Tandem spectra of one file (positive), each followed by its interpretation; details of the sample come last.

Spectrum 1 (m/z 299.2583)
strong (>30%): 299.258 [precursor] 253.253 141.126 [C9H17O+]
medium (5-30%): 245.226 [C18H29+ (3 H2O lost)] 263.238 281.247 [C18H33O2+ (H2O lost)] 97.100 [C7H13+] 235.242 [C17H31+ (CH2O2 + H2O lost)] 81.069 [C6H9+] 95.085 [C7H11+] 254.255 123.117 [C9H15+] 179.144 83.084
Best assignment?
Likely formula C18H34O3 ([M+H]+, ion C18H35O3+). Likely class: Fatty Acyls. It comes off at 5.7 min.
Structure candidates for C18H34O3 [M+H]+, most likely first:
- 10-Oxooctadecanoic acid, CCCCCCCCC(=O)CCCCCCCCC(=O)O: 0.26
- FA 18:1+1O, CCCCCCCCC1OC1CCCCCCCC(=O)O: 0.05
- not listed: 0.69

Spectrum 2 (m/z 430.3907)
strong (>30%): 430.390 [precursor] 311.294 [C20H39O2+]
medium (5-30%): 312.299
What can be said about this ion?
Composition C25H52NO4+; not identified further. This scan alone may not settle the call. It comes off at 5.9 min.
Structure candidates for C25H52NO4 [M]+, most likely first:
- bis(2-hydroxyethyl)-methyl-(2-octadecanoyloxyethyl)azanium, CCCCCCCCCCCCCCCCCC(=O)OCC[N+](C)(CCO)CCO: 0.32
- not listed: 0.68

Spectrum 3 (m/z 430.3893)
strong (>30%): 311.295 [C20H39O2+] 430.390 [precursor]
medium (5-30%): 312.299 428.374
weak (<5%): 311.250 85.027
Annotation?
Tentatively bis(2-hydroxyethyl)-methyl-(2-octadecanoyloxyethyl)azanium, CCCCCCCCCCCCCCCCCC(=O)OCC[N+](C)(CCO)CCO or a related isomer (C25H52NO4, [M]+). It comes off at 6.0 min.
Structure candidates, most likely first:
- bis(2-hydroxyethyl)-methyl-(2-octadecanoyloxyethyl)azanium, CCCCCCCCCCCCCCCCCC(=O)OCC[N+](C)(CCO)CCO as [M]+: 0.62
- 2-(2-prop-2-enoxyethoxy)ethyl octadecanoate, C=CCOCCOCCOC(=O)CCCCCCCCCCCCCCCCC as [M+NH4]+: 0.04
- 2-[2-[2-(methylamino)ethoxy]ethoxy]ethyl octadecanoate, CCCCCCCCCCCCCCCCCC(=O)OCCOCCOCCNC as [M+H]+: 0.03
- not listed: 0.31

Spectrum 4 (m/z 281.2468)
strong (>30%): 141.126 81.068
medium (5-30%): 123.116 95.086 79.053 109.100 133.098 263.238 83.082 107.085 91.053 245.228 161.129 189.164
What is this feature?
Composition C18H33O2+; not identified further. This scan alone may not settle the call. Much of the strong signal is not assigned to this ion. It comes off at 5.7 min.

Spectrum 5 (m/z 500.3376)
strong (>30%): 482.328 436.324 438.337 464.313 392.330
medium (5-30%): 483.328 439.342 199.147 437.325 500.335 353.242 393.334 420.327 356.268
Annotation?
No formula scored well. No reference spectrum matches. It comes off at 5.8 min.

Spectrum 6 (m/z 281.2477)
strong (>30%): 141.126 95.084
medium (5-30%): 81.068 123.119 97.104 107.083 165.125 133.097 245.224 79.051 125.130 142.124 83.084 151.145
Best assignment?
Composition C18H33O2+; not identified further. This scan alone may not settle the call. Much of the strong signal is not assigned to this ion. It comes off at 5.7 min.

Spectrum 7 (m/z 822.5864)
strong (>30%): 522.319 [C32H44NO5+] 478.329 [C31H44NO3+] 523.324
medium (5-30%): 323.254 479.335 496.335 540.334
weak (<5%): 324.257 524.320 [C28H46NO8+] 497.338 480.335 541.328 497.394
Identity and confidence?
Tentative composition C50H80NO8+. This ion alone may not settle the call. It comes off at 5.5 min.

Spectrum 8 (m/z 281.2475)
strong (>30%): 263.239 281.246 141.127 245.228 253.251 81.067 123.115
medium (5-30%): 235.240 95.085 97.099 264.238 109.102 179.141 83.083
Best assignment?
Composition C18H33O2+; not identified further. This scan alone may not settle the call. It comes off at 5.7 min.

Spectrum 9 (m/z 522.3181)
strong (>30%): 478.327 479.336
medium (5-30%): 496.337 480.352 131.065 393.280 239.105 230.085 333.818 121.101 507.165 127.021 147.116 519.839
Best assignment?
Composition C30H45NNaO5+; not identified further. This ion alone may not settle the call. It comes off at 5.8 min.

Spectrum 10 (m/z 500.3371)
strong (>30%): 482.326 [C30H44NO4+ (H2O lost)]
medium (5-30%): 436.322 483.329 464.316 [C30H42NO3+ (2 H2O lost)] 128.068 437.324 484.331 500.341 [precursor] 438.336 [C29H44NO2+ (CH2O3 lost)] 325.255
weak (<5%): 147.117 [C11H15+] 353.244 465.318 169.098
Best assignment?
Composition C30H46NO5+; not identified further. This scan alone may not settle the call. It comes off at 5.5 min.

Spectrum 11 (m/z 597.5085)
strong (>30%): 299.257 [C18H35O3+]
medium (5-30%): 141.126 300.262 281.249 123.115 263.236 [C18H31O+]
weak (<5%): 83.084 [C6H11+] 81.068 253.253 245.227 107.084 109.099 95.085 175.149
Which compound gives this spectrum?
Tentative composition C36H69O6+. This scan alone may not settle the call. It comes off at 5.7 min.

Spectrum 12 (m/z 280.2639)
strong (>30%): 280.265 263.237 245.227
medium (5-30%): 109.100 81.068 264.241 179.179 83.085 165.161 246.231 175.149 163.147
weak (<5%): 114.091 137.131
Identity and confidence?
Neutral losses: NH3 to 263.237, H2O + NH3 to 245.227. By mass alone: 163.147 C12H19+, 114.091 C6H12NO+, 109.100 C8H13+, 83.085 C6H11+. No formula scored well. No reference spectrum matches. It comes off at 5.9 min.

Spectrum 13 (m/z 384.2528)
strong (>30%): 135.043 [C8H7O2+] 384.250 [precursor] 86.096 [C5H12N+]
medium (5-30%): 131.047 283.164 103.052 105.036 173.063 311.171 145.060 382.330 163.070 295.200 143.052
What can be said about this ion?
[M+H]+ of C24H33NO3; probably guineensine, CC(C)CNC(=O)C=CC=CCCCCCCC=Cc1ccc2c(c1)OCO2 or a near isomer. Likely class: Benzodioxoles. It comes off at 5.9 min.
Structure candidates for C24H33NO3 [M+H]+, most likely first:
- guineensine, CC(C)CNC(=O)C=CC=CCCCCCCC=Cc1ccc2c(c1)OCO2: 0.26
- CCC(C)NC(=O)C=CC=CCCCCCCC=Cc1ccc2c(c1)OCO2: 0.10
- CC(C)CCNC(=O)C=CC=CCCCCCC=Cc1ccc2c(c1)OCO2: 0.04
- not listed: 0.60

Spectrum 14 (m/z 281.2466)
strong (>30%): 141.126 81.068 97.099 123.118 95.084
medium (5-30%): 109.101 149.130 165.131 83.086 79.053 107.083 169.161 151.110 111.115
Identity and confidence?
Composition C18H33O2+; not identified further. This scan alone may not settle the call. Much of the strong signal is not assigned to this ion. It comes off at 5.7 min.

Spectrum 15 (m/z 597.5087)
strong (>30%): 299.257 [C18H35O3+]
medium (5-30%): 300.264 281.250 141.131 263.239 253.254 142.130 123.118
weak (<5%): 147.113 299.297 95.082 107.086 [C8H11+] 97.101 321.237
What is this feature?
Tentative composition C36H69O6+. This scan alone may not settle the call. It comes off at 5.7 min.

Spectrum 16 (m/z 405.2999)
strong (>30%): 151.075 [C9H11O2+]
medium (5-30%): 152.080 191.104 387.290 176.084
weak (<5%): 175.116 311.296 180.111 205.120 108.057 95.084 123.077 124.085 86.090
Best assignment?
Composition C25H41O4+; not identified further. This scan alone may not settle the call. It comes off at 5.9 min.
Structure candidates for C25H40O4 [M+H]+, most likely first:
- 11'-Carboxy-gamma-chromanol, Cc1c(O)cc2c(c1C)OC(C)(CCCC(C)CCCC(C)CCC(=O)O)CC2: 0.13
- methyl 2,4-dimethoxy-6-pentadec-8-enylbenzoate, CCCCCCC=CCCCCCCCc1cc(OC)cc(OC)c1C(=O)OC: 0.05
- not listed: 0.82

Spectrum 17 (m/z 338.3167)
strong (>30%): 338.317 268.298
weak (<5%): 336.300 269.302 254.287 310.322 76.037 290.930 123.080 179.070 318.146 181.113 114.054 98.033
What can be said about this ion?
Candidate ion formulas, none certain: C20H40N3O+ (42% of fragment height). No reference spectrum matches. It comes off at 5.6 min.

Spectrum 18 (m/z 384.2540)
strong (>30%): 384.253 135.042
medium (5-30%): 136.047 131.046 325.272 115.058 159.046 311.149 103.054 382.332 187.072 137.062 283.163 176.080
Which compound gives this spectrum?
Tentative composition C24H34NO3+. Much of the strong signal is not assigned to this ion. It comes off at 5.8 min.

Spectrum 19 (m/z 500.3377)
strong (>30%): 482.322 [C30H44NO4+ (H2O lost)]
medium (5-30%): 159.117 147.115 135.117 [C10H15+] 436.319 [C29H42NO2+ (CH2O2 + H2O lost)] 128.068 353.247 [C24H33O2+] 133.100 288.190 464.316 [C30H42NO3+ (2 H2O lost)] 137.103 138.100 145.096 447.303
What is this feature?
Composition C30H46NO5+; not identified further. This scan alone may not settle the call. It comes off at 5.5 min.

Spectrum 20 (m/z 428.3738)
strong (>30%): 428.374 [precursor] 309.277 [C20H37O2+]
medium (5-30%): 310.283 134.028 357.247 81.067 339.228 271.215 355.195 147.100 375.236 191.112 112.122 412.315
Best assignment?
Tentative composition C25H50NO4+. It comes off at 5.5 min.

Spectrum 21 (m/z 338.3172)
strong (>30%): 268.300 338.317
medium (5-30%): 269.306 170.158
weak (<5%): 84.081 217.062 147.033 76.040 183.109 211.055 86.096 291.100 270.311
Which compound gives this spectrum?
Candidate ion formulas, none certain: C20H40N3O+ (55% of fragment height). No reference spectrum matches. It comes off at 5.5 min.

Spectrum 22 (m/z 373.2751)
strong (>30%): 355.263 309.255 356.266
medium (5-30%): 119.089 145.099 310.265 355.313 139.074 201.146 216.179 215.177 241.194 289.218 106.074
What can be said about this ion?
Composition C24H37O3+; not identified further. This scan alone may not settle the call. It comes off at 5.6 min.

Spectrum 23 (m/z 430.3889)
strong (>30%): 430.388 [precursor] 311.294 [C20H39O2+]
medium (5-30%): 312.297
Best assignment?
Tentatively bis(2-hydroxyethyl)-methyl-(2-octadecanoyloxyethyl)azanium, CCCCCCCCCCCCCCCCCC(=O)OCC[N+](C)(CCO)CCO or a related isomer (C25H52NO4, [M]+). It comes off at 5.9 min.
Structure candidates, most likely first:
- bis(2-hydroxyethyl)-methyl-(2-octadecanoyloxyethyl)azanium, CCCCCCCCCCCCCCCCCC(=O)OCC[N+](C)(CCO)CCO as [M]+: 0.62
- 2-(2-prop-2-enoxyethoxy)ethyl octadecanoate, C=CCOCCOCCOC(=O)CCCCCCCCCCCCCCCCC as [M+NH4]+: 0.04
- 2-[2-[2-(methylamino)ethoxy]ethoxy]ethyl octadecanoate, CCCCCCCCCCCCCCCCCC(=O)OCCOCCOCCNC as [M+H]+: 0.03
- not listed: 0.31

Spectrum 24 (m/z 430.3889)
strong (>30%): 430.389 [precursor] 311.294 [C20H39O2+]
medium (5-30%): 312.298
weak (<5%): 428.370
What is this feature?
Tentatively bis(2-hydroxyethyl)-methyl-(2-octadecanoyloxyethyl)azanium, CCCCCCCCCCCCCCCCCC(=O)OCC[N+](C)(CCO)CCO or a related isomer (C25H52NO4, [M]+). It comes off at 5.9 min.
Structure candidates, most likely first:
- bis(2-hydroxyethyl)-methyl-(2-octadecanoyloxyethyl)azanium, CCCCCCCCCCCCCCCCCC(=O)OCC[N+](C)(CCO)CCO as [M]+: 0.62
- 2-(2-prop-2-enoxyethoxy)ethyl octadecanoate, C=CCOCCOCCOC(=O)CCCCCCCCCCCCCCCCC as [M+NH4]+: 0.04
- 2-[2-[2-(methylamino)ethoxy]ethoxy]ethyl octadecanoate, CCCCCCCCCCCCCCCCCC(=O)OCCOCCOCCNC as [M+H]+: 0.03
- not listed: 0.31

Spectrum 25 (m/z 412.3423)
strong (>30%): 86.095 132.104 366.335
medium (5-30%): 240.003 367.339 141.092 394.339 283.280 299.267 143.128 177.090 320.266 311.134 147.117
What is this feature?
Composition C24H46NO4+; not identified further. This scan alone may not settle the call. Much of the strong signal is not assigned to this ion. It comes off at 5.8 min.

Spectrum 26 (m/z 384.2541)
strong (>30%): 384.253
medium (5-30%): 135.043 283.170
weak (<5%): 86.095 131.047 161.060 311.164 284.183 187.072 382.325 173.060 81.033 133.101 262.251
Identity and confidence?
[M+H]+ of C24H33NO3; probably guineensine, CC(C)CNC(=O)C=CC=CCCCCCCC=Cc1ccc2c(c1)OCO2 or a near isomer. It comes off at 5.9 min.

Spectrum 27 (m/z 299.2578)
strong (>30%): 299.257 [precursor] 141.127 [C9H17O+]
medium (5-30%): 253.251 [C17H33O+ (CH2O2 lost)] 245.226 [C18H29+ (3 H2O lost)] 281.247 [C18H33O2+ (H2O lost)] 263.235 [C18H31O+ (2 H2O lost)] 97.100 83.084 111.116 [C8H15+] 179.143 254.254 109.100 [C8H13+] 282.249 246.231
Annotation?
Likely formula C18H34O3 ([M+H]+, ion C18H35O3+). Likely class: Fatty Acyls. It comes off at 5.7 min.
Structure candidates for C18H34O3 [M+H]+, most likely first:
- 10-Oxooctadecanoic acid, CCCCCCCCC(=O)CCCCCCCCC(=O)O: 0.26
- FA 18:1+1O, CCCCCCCCC1OC1CCCCCCCC(=O)O: 0.05
- not listed: 0.69

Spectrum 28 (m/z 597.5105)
strong (>30%): 299.257 [C18H35O3+]
medium (5-30%): 300.263 141.128 281.248 83.085 [C6H11+] 253.252 [C17H33O+] 245.229 263.238 299.211 301.258
weak (<5%): 81.068 137.133 93.069 [C7H9+] 282.253
Identity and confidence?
Tentative composition C36H69O6+. This scan alone may not settle the call. It comes off at 5.7 min.

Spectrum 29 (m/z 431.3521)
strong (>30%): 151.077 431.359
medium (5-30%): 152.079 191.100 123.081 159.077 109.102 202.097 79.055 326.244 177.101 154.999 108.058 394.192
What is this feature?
Tentative composition C28H47O3+. It comes off at 5.9 min.

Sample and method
Source: Homo sapiens
Acquired on: maXis
Extract: methanol-water (1:1)
Clinical group: healthy
Method: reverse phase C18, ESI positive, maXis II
Material: feces
Dataset: twin study
Tags: fecal, NAFLD, twins
